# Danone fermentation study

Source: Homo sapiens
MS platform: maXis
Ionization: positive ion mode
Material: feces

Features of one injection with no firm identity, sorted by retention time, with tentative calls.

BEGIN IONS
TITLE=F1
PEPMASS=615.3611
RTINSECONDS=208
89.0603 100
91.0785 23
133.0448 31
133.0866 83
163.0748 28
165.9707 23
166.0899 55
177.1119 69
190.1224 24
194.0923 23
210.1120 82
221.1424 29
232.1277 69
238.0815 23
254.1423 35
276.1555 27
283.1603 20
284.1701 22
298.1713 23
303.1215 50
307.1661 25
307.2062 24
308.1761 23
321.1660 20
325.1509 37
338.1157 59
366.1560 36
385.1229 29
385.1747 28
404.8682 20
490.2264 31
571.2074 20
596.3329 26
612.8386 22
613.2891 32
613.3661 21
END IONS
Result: Fragments with one fitting formula: 133.0866 C6H13O3+, 89.0603 C4H9O2+. Commonly read as 133.0866 (polyethylene glycol unit), 89.0603 (polyethylene glycol unit), though other structures fit.

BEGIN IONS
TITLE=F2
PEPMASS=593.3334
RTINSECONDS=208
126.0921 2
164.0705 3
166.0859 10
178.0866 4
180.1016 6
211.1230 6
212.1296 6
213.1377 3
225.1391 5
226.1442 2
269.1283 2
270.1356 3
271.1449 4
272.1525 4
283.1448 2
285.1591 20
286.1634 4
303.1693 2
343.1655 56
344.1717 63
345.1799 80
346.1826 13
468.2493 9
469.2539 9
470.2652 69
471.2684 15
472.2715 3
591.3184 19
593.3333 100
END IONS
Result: Ion C33H45N4O6+, likely [M+H]+ of C33H44N4O6; structure open. Class: Tetrapyrroles and derivatives.
Chance of each structure for C33H44N4O6 [M+H]+: CCC1=C(C)C(=O)NC1CC1=NC(=Cc2[nH]c(CC3NC(=O)C(CC)C3C)c(C)c2CCC(=O)O)C(CCC(=O)O)=C1C (in silico) (12%); CCC=C(C)C(Cc1[nH]c(C=C2N=C(CC3NC(=O)C(C)=C3CC)C(C)=C2CCC(=O)O)c(CCC(=O)O)c1C)NC=O (4%); something else (84%)
Fragment ions: 593.3333 precursor; 470.2652 C26H36N3O5+; 468.2493 C26H34N3O5+; 345.1799 C19H25N2O4+; 344.1717 C19H24N2O4+•; 343.1655 C19H23N2O4+; 285.1591 C17H21N2O2+; 271.1449 C16H19N2O2+; 225.1391 C15H17N2+; 211.1230 C14H15N2+; 180.1016 C10H14NO2+; 178.0866 C10H12NO2+; 166.0859 C9H12NO2+

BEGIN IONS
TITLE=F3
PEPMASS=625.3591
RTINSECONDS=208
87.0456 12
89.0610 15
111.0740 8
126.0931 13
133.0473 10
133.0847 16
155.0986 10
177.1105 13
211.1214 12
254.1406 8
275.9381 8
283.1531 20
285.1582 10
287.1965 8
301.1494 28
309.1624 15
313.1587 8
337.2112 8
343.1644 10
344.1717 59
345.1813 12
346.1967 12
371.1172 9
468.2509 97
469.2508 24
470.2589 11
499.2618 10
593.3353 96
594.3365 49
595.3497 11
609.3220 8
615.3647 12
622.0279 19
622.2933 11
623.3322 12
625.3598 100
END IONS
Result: Ion C34H49N4O7+, likely [M+H]+ of C34H48N4O7; structure open. Class: Tetrapyrroles and derivatives. This scan alone may not settle the call.
Fragment ions: 625.3598 precursor; 595.3497 C33H47N4O6+ (loss of CH2O); 593.3353 C33H45N4O6+ (loss of CH4O); 346.1967 C15H28N3O6+; 345.1813 C19H25N2O4+; 344.1717 C16H26NO7+; 343.1644 C19H23N2O4+; 337.2112 C18H29N2O4+; 313.1587 C23H21O+; 309.1624 C24H21+; 301.1494 C12H21N4O5+; 287.1965 C14H27N2O4+; 285.1582 C17H21N2O2+; 283.1531 C15H23O5+

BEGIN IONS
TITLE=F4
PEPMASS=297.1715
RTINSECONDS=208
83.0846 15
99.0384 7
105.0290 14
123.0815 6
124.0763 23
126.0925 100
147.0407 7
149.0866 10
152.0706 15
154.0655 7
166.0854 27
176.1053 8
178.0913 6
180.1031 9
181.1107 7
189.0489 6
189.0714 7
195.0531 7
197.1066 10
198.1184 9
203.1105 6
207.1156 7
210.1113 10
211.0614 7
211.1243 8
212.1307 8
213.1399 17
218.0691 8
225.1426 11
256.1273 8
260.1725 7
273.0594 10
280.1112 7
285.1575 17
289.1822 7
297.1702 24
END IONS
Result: Fragments with one fitting formula: 124.0763 C7H10NO+.

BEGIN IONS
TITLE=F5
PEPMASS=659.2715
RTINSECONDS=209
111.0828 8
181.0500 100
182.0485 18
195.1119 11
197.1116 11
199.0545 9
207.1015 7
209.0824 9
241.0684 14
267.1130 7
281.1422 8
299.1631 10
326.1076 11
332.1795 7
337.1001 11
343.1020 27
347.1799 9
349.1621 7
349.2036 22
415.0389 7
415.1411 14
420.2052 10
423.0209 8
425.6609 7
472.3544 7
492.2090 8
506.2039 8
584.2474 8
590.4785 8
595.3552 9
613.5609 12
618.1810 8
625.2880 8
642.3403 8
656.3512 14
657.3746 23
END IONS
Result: Ion C34H43O13+, likely [M+H]+ of C34H42O13; structure open. This scan alone may not settle the call.
Fragment ions: 423.0209 C17H11O13+; 347.1799 C27H23+; 343.1020 C15H19O9+; 326.1076 C26H14+•; 299.1631 C19H23O3+; 207.1015 C12H15O3+; 181.0500 C9H9O4+

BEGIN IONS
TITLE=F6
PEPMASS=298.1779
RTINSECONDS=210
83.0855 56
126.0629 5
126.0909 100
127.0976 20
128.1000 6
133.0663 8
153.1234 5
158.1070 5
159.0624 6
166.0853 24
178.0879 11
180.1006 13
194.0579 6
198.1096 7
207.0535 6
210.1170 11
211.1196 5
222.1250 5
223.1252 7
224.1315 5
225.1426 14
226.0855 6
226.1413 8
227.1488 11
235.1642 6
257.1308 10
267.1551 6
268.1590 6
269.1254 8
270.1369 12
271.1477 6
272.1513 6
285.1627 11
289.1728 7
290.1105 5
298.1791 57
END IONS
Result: Ion formula probably C17H25NNaO2+. This scan alone may not settle the call.
Chance of each structure for C17H25NO2 [M+Na]+: Menthyl anthranilate, CC1CCC(C(C)C)C(OC(=O)c2ccccc2N)C1 (13%); something else (87%)
Fragment ions: 298.1791 precursor; 222.1250 C14H17NNa+ (loss of C3H8O2); 166.0853 C9H12NO2+; 126.0909 C7H12NO+; 83.0855 C6H11+

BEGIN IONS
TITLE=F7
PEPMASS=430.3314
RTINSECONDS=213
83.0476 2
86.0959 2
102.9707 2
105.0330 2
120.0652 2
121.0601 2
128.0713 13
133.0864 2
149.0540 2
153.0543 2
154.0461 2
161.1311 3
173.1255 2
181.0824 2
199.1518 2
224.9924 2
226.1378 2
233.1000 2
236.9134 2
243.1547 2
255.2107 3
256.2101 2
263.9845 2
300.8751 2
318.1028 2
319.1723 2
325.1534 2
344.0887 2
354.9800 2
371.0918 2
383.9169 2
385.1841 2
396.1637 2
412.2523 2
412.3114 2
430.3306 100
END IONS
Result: Ion formula C27H44NO3+; adduct and structure open.

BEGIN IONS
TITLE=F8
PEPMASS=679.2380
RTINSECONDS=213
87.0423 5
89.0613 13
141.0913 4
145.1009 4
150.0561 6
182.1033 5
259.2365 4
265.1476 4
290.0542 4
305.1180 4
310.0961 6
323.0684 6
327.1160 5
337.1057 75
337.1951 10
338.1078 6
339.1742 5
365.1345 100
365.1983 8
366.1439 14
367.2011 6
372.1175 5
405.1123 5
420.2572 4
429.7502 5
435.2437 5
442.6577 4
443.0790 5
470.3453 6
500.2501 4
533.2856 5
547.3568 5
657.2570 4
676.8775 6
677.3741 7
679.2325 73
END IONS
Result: Ion formula probably C34H40NaO13+. This ion alone may not settle the call.
Fragment ions: 679.2325 precursor; 443.0790 C16H20NaO13+; 366.1439 C20H23NaO5+•; 365.1345 C20H22NaO5+; 339.1742 C25H23O+; 337.1951 C26H25+; 327.1160 C26H15+; 323.0684 C20H12NaO3+; 305.1180 C20H17O3+; 145.1009 C11H13+; 141.0913 C8H13O2+

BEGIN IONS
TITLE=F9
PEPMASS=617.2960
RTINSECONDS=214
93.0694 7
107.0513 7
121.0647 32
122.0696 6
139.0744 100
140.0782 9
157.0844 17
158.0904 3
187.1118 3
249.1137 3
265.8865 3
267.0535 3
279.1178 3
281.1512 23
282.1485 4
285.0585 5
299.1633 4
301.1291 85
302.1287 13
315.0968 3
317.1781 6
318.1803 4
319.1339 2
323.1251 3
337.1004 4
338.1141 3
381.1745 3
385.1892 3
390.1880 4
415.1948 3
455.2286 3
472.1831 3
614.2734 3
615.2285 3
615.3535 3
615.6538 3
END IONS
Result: Ion formula probably C33H45O11+. This scan alone may not settle the call.
Fragment ions: 302.1287 C21H18O2+•; 301.1291 C14H21O7+; 299.1633 C19H23O3+; 139.0744 C8H11O2+; 121.0647 C8H9O+; 93.0694 C7H9+

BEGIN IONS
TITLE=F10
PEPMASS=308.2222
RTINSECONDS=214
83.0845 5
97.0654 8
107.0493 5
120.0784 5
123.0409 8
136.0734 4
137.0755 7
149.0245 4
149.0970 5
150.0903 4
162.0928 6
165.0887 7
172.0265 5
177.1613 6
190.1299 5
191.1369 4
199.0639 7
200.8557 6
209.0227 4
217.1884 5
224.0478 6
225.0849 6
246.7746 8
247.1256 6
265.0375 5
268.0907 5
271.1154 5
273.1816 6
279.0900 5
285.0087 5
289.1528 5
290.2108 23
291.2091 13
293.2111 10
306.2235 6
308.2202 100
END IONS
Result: Ion C18H30NO3+, likely [M+H]+ of C18H29NO3; structure open.

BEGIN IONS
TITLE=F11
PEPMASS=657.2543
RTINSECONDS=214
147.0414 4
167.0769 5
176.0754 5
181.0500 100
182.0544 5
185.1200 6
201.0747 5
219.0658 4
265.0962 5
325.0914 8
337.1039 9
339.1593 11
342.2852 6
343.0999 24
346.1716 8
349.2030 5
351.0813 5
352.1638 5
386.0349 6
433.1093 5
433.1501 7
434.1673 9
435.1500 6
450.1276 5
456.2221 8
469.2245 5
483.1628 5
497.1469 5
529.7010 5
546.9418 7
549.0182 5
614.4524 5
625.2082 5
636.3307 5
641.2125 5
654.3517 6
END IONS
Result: Ion formula probably C34H41O13+. This scan alone may not settle the call.
Fragment ions: 483.1628 C26H27O9+; 435.1500 C18H27O12+; 433.1501 C22H25O9+; 339.1593 C21H23O4+; 325.0914 C15H17O8+; 219.0658 C12H11O4+; 201.0747 C9H13O5+; 181.0500 C9H9O4+

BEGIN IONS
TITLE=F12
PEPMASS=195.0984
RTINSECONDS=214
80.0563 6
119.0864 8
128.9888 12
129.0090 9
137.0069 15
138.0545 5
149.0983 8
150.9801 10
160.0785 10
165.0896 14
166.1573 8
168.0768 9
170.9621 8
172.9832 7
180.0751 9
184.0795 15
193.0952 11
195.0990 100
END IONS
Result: Ion formula probably C9H16NaO3+. This scan alone may not settle the call.

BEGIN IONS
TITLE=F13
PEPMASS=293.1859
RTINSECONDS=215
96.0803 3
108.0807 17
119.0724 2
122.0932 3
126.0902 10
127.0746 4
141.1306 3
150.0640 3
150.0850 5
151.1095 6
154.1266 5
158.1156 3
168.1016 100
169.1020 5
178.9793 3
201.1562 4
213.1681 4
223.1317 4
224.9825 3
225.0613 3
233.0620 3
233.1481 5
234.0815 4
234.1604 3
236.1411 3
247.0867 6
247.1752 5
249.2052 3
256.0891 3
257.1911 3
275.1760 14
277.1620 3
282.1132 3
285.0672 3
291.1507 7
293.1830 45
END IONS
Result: Ion C16H25N2O3+, likely [M+H]+ of C16H24N2O3; structure open.
Fragment ions: 293.1830 precursor; 275.1760 C16H23N2O2+ (loss of H2O); 223.1317 C13H19O3+ (loss of C3H6N2); 169.1020 C13H13+; 168.1016 C9H14NO2+; 127.0746 C7H11O2+; 108.0807 C7H10N+

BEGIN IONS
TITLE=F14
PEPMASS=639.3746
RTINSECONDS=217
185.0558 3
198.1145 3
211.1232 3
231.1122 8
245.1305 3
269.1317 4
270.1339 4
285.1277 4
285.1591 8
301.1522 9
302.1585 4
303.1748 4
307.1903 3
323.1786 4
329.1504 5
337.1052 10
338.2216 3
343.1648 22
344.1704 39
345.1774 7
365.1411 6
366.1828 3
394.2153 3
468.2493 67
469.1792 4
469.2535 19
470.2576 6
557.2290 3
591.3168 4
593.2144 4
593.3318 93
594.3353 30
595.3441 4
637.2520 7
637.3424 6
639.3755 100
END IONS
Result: Ion C35H51N4O7+, likely [M+H]+ of C35H50N4O7; structure open. Class: Tetrapyrroles and derivatives.
Fragment ions: 639.3755 precursor; 593.3318 C33H45N4O6+ (loss of C2H6O); 591.3168 C33H43N4O6+ (loss of C2H8O); 468.2493 C26H34N3O5+; 345.1774 C14H25N4O6+; 344.1704 C16H26NO7+; 343.1648 C19H23N2O4+; 329.1504 C18H21N2O4+; 323.1786 C25H23+; 285.1591 C17H21N2O2+; 231.1122 C13H15N2O2+

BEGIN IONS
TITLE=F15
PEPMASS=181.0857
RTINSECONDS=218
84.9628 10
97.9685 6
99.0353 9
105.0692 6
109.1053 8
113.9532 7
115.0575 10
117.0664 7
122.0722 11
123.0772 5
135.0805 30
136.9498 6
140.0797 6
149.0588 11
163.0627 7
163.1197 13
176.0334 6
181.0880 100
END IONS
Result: Mass differences fit CH4O to 149.0588, CH2O2 to 135.0805. Fragments with one fitting formula: 135.0805 C9H11O+, 105.0692 C8H9+.

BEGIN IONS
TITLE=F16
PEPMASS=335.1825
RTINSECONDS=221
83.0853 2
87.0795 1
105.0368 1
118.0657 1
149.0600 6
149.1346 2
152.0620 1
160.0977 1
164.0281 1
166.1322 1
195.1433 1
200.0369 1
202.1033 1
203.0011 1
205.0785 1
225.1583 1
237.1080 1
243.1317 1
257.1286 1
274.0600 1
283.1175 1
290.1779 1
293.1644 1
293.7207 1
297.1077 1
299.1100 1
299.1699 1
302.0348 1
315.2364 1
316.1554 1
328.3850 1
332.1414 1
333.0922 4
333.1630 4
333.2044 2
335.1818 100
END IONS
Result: Ion formula probably C17H28NaO5+. This ion alone may not settle the call.
